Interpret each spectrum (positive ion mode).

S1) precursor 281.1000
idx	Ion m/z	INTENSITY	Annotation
1	70.0655	9	C4H8N+
2	72.0811	10	C4H10N+
3	84.0811	12	C5H10N+
4	86.0967	12
5	120.0662	12	C4H10NO3+
6	120.0810	19
7	129.1024	8
8	136.0619	100	C5H6N5+
9	162.0413	61	C6H4N5O+
10	281.1005	7	C10H13N6O4+ precursor
[M+H]+ of C10H12N6O4; best candidate, uncertain: 3-hydroxy-2-(7H-purin-6-ylcarbamoylamino)butanoic acid, CC(O)C(NC(=O)Nc1ncnc2nc[nH]c12)C(=O)O. Likely class: Carboxylic acids and derivatives. It comes off at 0.9 min.
Structure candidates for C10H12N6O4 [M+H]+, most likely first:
  3-hydroxy-2-(7H-purin-6-ylcarbamoylamino)butanoic acid, CC(O)C(NC(=O)Nc1ncnc2nc[nH]c12)C(=O)O, p=0.52
  not listed, p=0.48

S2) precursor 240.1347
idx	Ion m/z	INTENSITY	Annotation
1	56.0499	21	C3H6N+
2	69.0704	8	C5H9+
3	70.0654	9	C4H8N+
4	84.0446	9	C4H6NO+
5	84.0810	29	C5H10N+
6	86.0967	88	C5H12N+
7	99.0554	60	C4H7N2O+
8	127.0504	100	C5H7N2O2+
9	136.0755	8	C8H10NO+
10	172.0715	13	C6H10N3O3+ (loss of C5H8)
Best ion formula, uncertain: C11H18N3O3+. It comes off at 1.0 min.
Structure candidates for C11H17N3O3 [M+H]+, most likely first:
  5-ethyl-5-piperidin-1-yl-1,3-diazinane-2,4,6-trione, CCC1(N2CCCCC2)C(=O)NC(=O)NC1=O, p=0.10
  not listed, p=0.90

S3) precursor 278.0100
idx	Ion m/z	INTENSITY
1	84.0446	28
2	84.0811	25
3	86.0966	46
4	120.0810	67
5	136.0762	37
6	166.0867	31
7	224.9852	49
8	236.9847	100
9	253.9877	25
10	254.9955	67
No confident match or formula. It comes off at 1.2 min.

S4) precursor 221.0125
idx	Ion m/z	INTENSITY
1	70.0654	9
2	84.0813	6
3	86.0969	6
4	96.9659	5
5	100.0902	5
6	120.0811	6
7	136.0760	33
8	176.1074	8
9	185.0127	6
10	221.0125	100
Unassigned. It comes off at 1.2 min.

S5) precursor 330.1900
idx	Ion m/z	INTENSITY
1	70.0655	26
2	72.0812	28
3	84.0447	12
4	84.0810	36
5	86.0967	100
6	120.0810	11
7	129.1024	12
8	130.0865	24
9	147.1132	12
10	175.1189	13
Tentative formulas, best first: C16H28NO6+ (67% of fragment height). Small ions: 147.1132 C6H15N2O2+, 130.0865 C6H12NO2+, 129.1024 C6H13N2O+, 120.0810 C8H10N+, 86.0967 C5H12N+, 84.0810 C5H10N+, 84.0447 C4H6NO+, 72.0812 C4H10N+, 70.0655 C4H8N+. It comes off at 1.2 min.

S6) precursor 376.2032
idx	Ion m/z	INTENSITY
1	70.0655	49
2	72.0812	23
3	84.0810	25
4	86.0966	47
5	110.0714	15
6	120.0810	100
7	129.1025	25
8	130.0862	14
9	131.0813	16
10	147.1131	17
Small ions: 147.1131 C6H15N2O2+, 131.0813 C5H11N2O2+, 130.0862 C6H12NO2+, 129.1025 C6H13N2O+, 120.0810 C8H10N+, 110.0714 C5H8N3+, 86.0966 C5H12N+, 84.0810 C5H10N+, 72.0812 C4H10N+, 70.0655 C4H8N+. It comes off at 1.9 min.

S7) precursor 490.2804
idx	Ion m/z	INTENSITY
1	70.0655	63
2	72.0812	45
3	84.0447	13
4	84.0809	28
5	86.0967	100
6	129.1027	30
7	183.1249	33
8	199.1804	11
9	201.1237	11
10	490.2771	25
Small ions: 129.1027 C6H13N2O+, 86.0967 C5H12N+, 84.0809 C5H10N+, 84.0447 C4H6NO+, 72.0812 C4H10N+, 70.0655 C4H8N+. It comes off at 2.0 min.

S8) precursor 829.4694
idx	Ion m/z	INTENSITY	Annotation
1	70.0655	32	C4H8N+
2	72.0811	18	C4H10N+
3	86.0966	100	C5H12N+
4	101.0711	14	C4H9N2O+
5	147.0764	14	C5H11N2O3+
6	183.1130	15	C9H15N2O2+
7	200.1397	21	C9H18N3O2+
8	201.1236	26	C9H17N2O3+
9	228.1345	10	C10H18N3O3+
10	229.1189	23	C10H17N2O4+
Best ion formula, uncertain: C37H65N8O13+. It comes off at 3.1 min.

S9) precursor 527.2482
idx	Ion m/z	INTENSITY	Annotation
1	70.0655	47	C4H8N+
2	72.0811	36	C4H10N+
3	84.0810	18	C5H10N+
4	86.0966	100	C5H12N+
5	110.0713	25	C5H8N3+
6	120.0809	41	C8H10N+
7	129.1028	19	C6H13N2O+
8	136.0757	21	C8H10NO+
9	430.1967	20
10	527.2476	68	C25H36N4NaO7+ precursor
C25H36N4NaO7+; most likely C25H36N4O7 as [M+Na]+. No structure assigned. This ion alone may not settle the call. It comes off at 3.6 min.

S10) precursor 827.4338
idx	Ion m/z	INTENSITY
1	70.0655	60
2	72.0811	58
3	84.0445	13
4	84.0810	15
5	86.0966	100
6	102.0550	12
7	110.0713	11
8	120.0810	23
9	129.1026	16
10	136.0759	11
Small ions: 136.0759 C8H10NO+, 129.1026 C6H13N2O+, 120.0810 C8H10N+, 110.0713 C5H8N3+, 102.0550 C4H8NO2+, 86.0966 C5H12N+, 84.0810 C5H10N+, 84.0445 C4H6NO+, 72.0811 C4H10N+, 70.0655 C4H8N+. It comes off at 3.6 min.

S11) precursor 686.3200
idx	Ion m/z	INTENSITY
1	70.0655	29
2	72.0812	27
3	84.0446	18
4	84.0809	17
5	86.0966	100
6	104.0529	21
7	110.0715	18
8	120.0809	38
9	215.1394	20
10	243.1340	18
Small ions: 120.0809 C8H10N+, 110.0715 C5H8N3+, 86.0966 C5H12N+, 84.0809 C5H10N+, 84.0446 C4H6NO+, 72.0812 C4H10N+, 70.0655 C4H8N+. It comes off at 4.0 min.

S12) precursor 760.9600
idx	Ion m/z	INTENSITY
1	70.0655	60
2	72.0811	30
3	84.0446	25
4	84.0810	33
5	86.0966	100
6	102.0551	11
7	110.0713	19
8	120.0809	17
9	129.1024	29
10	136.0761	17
Small ions: 136.0761 C8H10NO+, 129.1024 C6H13N2O+, 120.0809 C8H10N+, 110.0713 C5H8N3+, 102.0551 C4H8NO2+, 86.0966 C5H12N+, 84.0810 C5H10N+, 84.0446 C4H6NO+, 72.0811 C4H10N+, 70.0655 C4H8N+. It comes off at 4.4 min.

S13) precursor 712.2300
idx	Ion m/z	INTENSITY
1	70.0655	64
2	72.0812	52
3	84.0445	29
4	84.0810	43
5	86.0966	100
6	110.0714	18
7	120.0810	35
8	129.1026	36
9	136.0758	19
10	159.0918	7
Small ions: 159.0918 C10H11N2+, 136.0758 C8H10NO+, 129.1026 C6H13N2O+, 120.0810 C8H10N+, 110.0714 C5H8N3+, 86.0966 C5H12N+, 84.0810 C5H10N+, 84.0445 C4H6NO+, 72.0812 C4H10N+, 70.0655 C4H8N+. It comes off at 4.5 min.

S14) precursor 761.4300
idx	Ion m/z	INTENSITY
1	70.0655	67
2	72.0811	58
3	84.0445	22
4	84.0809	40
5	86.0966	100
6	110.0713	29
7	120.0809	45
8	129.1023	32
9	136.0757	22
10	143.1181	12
Small ions: 143.1181 C7H15N2O+, 136.0757 C8H10NO+, 129.1023 C6H13N2O+, 120.0809 C8H10N+, 110.0713 C5H8N3+, 86.0966 C5H12N+, 84.0809 C5H10N+, 84.0445 C4H6NO+, 72.0811 C4H10N+, 70.0655 C4H8N+. It comes off at 4.5 min.

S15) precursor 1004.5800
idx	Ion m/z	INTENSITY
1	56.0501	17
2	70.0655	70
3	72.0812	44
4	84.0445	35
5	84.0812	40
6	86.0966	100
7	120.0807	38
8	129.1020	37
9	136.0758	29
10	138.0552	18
Small ions: 138.0552 C7H8NO2+, 136.0758 C8H10NO+, 120.0807 C8H10N+, 86.0966 C5H12N+, 84.0812 C5H10N+, 84.0445 C4H6NO+, 72.0812 C4H10N+, 70.0655 C4H8N+, 56.0501 C3H6N+. It comes off at 5.1 min.

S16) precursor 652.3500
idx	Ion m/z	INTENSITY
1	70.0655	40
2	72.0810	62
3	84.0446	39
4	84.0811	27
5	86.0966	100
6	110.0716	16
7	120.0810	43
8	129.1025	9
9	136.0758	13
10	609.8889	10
Small ions: 136.0758 C8H10NO+, 129.1025 C6H13N2O+, 120.0810 C8H10N+, 110.0716 C5H8N3+, 86.0966 C5H12N+, 84.0811 C5H10N+, 84.0446 C4H6NO+, 72.0810 C4H10N+, 70.0655 C4H8N+. It comes off at 5.4 min.

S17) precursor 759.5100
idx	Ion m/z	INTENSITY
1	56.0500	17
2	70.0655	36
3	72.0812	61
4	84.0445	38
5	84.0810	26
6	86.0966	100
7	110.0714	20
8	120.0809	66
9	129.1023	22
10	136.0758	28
Tentative formulas, best first: C50H67N2O4+ (86% of fragment height). Small ions: 136.0758 C8H10NO+, 129.1023 C6H13N2O+, 120.0809 C8H10N+, 110.0714 C5H8N3+, 86.0966 C5H12N+, 84.0810 C5H10N+, 84.0445 C4H6NO+, 72.0812 C4H10N+, 70.0655 C4H8N+, 56.0500 C3H6N+. It comes off at 5.5 min.

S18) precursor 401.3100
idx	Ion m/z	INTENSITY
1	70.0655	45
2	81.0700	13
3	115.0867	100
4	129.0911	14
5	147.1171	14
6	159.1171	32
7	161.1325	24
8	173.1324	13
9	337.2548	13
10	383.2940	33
Small ions: 173.1324 C13H17+, 161.1325 C12H17+, 159.1171 C12H15+, 147.1171 C11H15+, 129.0911 C7H13O2+, 115.0867 C5H11N2O+, 81.0700 C6H9+, 70.0655 C4H8N+. It comes off at 5.6 min.

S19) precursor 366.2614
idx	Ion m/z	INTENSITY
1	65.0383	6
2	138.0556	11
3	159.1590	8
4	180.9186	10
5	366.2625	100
The ion is C19H37NNaO4+. This ion alone may not settle the call. It comes off at 6.8 min.

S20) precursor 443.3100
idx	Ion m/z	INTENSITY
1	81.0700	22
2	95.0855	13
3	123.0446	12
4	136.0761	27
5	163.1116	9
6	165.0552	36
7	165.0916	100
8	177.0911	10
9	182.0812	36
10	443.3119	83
Small ions: 165.0916 C10H13O2+, 136.0761 C8H10NO+, 123.0446 C7H7O2+, 95.0855 C7H11+, 81.0700 C6H9+. It comes off at 7.1 min.

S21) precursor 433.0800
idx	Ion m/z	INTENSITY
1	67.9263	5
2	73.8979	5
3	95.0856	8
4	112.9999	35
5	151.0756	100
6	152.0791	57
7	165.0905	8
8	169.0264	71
Tentative formulas, best first: C20H18ClN2O7+ (89% of fragment height). Small ions: 95.0856 C7H11+. It comes off at 7.5 min.

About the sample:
Sample origin: Mus musculus
Instrument: Q Exactive
Extract: methanol-water (1:1)
Method: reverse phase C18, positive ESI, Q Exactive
Material: caecum
Project: ABX 3D Mouse Plates 1-16
Keywords: 3DMouse
